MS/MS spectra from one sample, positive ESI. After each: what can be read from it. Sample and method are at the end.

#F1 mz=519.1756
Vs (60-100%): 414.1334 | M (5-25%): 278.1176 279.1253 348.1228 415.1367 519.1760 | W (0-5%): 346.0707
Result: Ranked ion formulas (unconfirmed): C20H31N4O10S+, score 0.15; C28H27N2O8+, score 0.12. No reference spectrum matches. Elutes at 328 s.

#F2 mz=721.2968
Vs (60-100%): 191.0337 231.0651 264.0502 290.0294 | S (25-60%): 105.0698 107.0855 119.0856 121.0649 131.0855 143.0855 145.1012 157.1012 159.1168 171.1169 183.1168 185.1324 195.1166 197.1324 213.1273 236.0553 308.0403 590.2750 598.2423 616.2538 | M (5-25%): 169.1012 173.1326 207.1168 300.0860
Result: By mass alone: 173.1326 C13H17+, 171.1169 C13H15+, 169.1012 C13H13+, 159.1168 C12H15+, 157.1012 C12H13+, 145.1012 C11H13+, 143.0855 C11H11+, 131.0855 C10H11+, 121.0649 C8H9O+, 119.0856 C9H11+, 107.0855 C8H11+, 105.0698 C8H9+. Ranked ion formulas (unconfirmed): C39H49N2O7S2+, score 0.34. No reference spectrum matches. Elutes at 313 s.

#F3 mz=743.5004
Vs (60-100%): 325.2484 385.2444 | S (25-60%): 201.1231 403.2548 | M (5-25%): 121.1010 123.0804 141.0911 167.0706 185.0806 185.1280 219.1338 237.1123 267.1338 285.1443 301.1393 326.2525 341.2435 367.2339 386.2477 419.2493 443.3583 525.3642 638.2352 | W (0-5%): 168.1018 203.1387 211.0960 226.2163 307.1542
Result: By mass alone: 141.0911 C8H13O2+, 121.1010 C9H13+. No confident formula. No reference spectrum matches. Elutes at 309 s.

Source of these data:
Sample origin: Streptomyces sp.
Acquired on: Q Exactive
This injection: time: 14 days; medium: ISP-2 agar; method: C18 reversed phase, positive mode DDA, Q Exactive; material: culture extract; extract: methanol
Dataset: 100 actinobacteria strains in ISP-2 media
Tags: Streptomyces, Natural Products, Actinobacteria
